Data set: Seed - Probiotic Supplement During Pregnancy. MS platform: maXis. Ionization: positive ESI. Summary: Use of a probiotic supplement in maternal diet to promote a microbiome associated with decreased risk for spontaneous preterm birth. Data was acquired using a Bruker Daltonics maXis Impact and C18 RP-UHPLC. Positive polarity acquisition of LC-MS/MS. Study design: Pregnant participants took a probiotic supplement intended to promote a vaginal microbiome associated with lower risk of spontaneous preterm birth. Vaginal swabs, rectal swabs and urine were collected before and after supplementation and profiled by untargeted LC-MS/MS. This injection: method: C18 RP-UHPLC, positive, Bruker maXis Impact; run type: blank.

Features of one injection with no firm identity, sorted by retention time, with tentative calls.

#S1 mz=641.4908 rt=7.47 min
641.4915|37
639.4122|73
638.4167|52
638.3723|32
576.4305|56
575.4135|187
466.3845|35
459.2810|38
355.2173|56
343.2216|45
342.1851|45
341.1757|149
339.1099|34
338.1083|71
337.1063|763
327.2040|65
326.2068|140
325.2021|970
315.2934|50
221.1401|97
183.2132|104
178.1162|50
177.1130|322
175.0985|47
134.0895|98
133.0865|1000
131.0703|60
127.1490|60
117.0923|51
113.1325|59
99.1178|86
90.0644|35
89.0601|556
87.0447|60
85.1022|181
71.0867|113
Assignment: C33H69O11+; most likely C33H68O11 as [M+H]+. No structure assigned. Likely class: Organooxygen compounds. This scan alone may not settle the call.
Possible structures for C33H68O11 [M+H]+ (probability): C13-Alcohol-10-ethoxylate, CCCCCCCCCCCCCOCCOCCOCCOCCOCCOCCOCCOCCOCCOCCO 0.27; something else 0.73
Assigned peaks: m/z 641.4915 C33H69O11+ precursor; m/z 575.4135 C31H59O9+; m/z 325.2021 C18H29O5+; m/z 315.2934 C19H39O3+; m/z 221.1401 C10H21O5+; m/z 177.1130 C8H17O4+; m/z 175.0985 C8H15O4+; m/z 133.0865 C6H13O3+; m/z 131.0703 C6H11O3+; m/z 127.1490 C9H19+; m/z 117.0923 C6H13O2+; m/z 113.1325 C8H17+; m/z 99.1178 C7H15+; m/z 89.0601 C4H9O2+; m/z 87.0447 C4H7O2+; m/z 85.1022 C6H13+; m/z 71.0867 C5H11+

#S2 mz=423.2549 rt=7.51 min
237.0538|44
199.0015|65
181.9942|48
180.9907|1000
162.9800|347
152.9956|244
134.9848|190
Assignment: Tentatively dibutyl 2-dibutoxyphosphorylbutanedioate, CCCCOC(=O)CC(C(=O)OCCCC)P(=O)(OCCCC)OCCCC (C20H39O7P, [M+H]+). This scan alone may not settle the call.
Possible structures for C20H39O7P [M+H]+ (probability): dibutyl 2-dibutoxyphosphorylbutanedioate, CCCCOC(=O)CC(C(=O)OCCCC)P(=O)(OCCCC)OCCCC 0.56; something else 0.44
Assigned peaks: m/z 237.0538 C8H14O6P+; m/z 180.9907 C4H6O6P+; m/z 162.9800 C4H4O5P+; m/z 152.9956 C3H6O5P+; m/z 134.9848 C3H4O4P+

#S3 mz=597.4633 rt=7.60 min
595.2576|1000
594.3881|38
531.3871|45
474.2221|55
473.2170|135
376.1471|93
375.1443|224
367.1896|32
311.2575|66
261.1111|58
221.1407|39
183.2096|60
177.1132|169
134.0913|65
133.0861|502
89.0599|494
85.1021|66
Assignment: Best ion formula, uncertain: C31H65O10+. This scan alone may not settle the call.

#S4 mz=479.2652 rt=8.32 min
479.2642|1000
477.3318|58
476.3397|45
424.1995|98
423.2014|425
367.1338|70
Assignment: Best ion formula, uncertain: C24H40NaO8+. This scan alone may not settle the call.
Possible structures for C24H40O8 [M+Na]+ (probability): CC(C)(C)OC(=O)CCOCCOCCOCCOCCOCCOCc1ccccc1 0.30; something else 0.70
Assigned peaks: m/z 479.2642 C24H40NaO8+ precursor; m/z 423.2014 C20H32NaO8+; m/z 367.1338 C16H24NaO8+

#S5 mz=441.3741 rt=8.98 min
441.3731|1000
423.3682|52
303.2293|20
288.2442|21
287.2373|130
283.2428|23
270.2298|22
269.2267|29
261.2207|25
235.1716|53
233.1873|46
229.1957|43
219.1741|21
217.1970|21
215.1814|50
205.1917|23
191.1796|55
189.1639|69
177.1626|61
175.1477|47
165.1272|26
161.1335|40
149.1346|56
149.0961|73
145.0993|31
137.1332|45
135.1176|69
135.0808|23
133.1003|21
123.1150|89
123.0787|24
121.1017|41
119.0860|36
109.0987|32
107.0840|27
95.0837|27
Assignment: Tentatively 11-oxo-alpha-amyrin, CC1CCC2(C)CCC3(C)C(=CC(=O)C4C5(C)CCC(O)C(C)(C)C5CCC43C)C2C1C or a related isomer (C30H48O2, [M+H]+). This scan alone may not settle the call.
Possible structures for C30H48O2 [M+H]+ (probability): 11-oxo-alpha-amyrin, CC1CCC2(C)CCC3(C)C(=CC(=O)C4C5(C)CCC(O)C(C)(C)C5CCC43C)C2C1C 0.25; 11-oxo-beta-amyrin, CC1(C)CCC2(C)CCC3(C)C(=CC(=O)C4C5(C)CCC(O)C(C)(C)C5CCC43C)C2C1 0.15; CC1(C)CCC2(C)CCC3(C)C(C(=O)C=C4C5(C)CCC(O)C(C)(C)C5CCC43C)C2C1 0.04; something else 0.56
Assigned peaks: m/z 441.3731 C30H49O2+ precursor; m/z 303.2293 C20H31O2+; m/z 287.2373 C20H31O+; m/z 283.2428 C21H31+; m/z 269.2267 C20H29+; m/z 261.2207 C18H29O+; m/z 235.1716 C15H23O2+; m/z 229.1957 C17H25+; m/z 219.1741 C15H23O+; m/z 217.1970 C16H25+; m/z 215.1814 C16H23+; m/z 191.1796 C14H23+; m/z 189.1639 C14H21+; m/z 177.1626 C13H21+; m/z 175.1477 C13H19+; m/z 165.1272 C11H17O+; m/z 161.1335 C12H17+; m/z 149.1346 C11H17+; m/z 149.0961 C10H13O+; m/z 137.1332 C10H17+; m/z 135.1176 C10H15+; m/z 135.0808 C9H11O+; m/z 133.1003 C10H13+; m/z 121.1017 C9H13+; m/z 119.0860 C9H11+; m/z 107.0840 C8H11+

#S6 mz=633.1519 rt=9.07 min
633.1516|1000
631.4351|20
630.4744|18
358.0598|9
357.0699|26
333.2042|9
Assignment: Likely siloxane background ion. This scan alone may not settle the call.

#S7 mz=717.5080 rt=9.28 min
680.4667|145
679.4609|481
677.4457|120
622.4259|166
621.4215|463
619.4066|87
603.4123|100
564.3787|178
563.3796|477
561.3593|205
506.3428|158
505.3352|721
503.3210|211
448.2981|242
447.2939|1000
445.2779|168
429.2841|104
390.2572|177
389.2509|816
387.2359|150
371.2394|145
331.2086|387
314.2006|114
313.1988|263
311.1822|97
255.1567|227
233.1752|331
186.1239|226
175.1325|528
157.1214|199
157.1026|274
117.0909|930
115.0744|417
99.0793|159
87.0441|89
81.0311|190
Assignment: Formula candidates: C46H69O6+ 0.22. Low-mass fragments fit 87.0441 C4H7O2+.

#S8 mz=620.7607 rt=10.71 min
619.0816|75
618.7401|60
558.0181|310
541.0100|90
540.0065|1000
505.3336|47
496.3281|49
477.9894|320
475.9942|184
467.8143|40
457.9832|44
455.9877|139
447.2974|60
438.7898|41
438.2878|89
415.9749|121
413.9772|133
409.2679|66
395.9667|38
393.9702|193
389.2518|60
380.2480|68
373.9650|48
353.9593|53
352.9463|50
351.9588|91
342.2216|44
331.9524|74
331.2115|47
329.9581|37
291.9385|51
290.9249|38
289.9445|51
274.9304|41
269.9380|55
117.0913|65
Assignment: Likely inorganic or metal-containing ion. This scan alone may not settle the call.
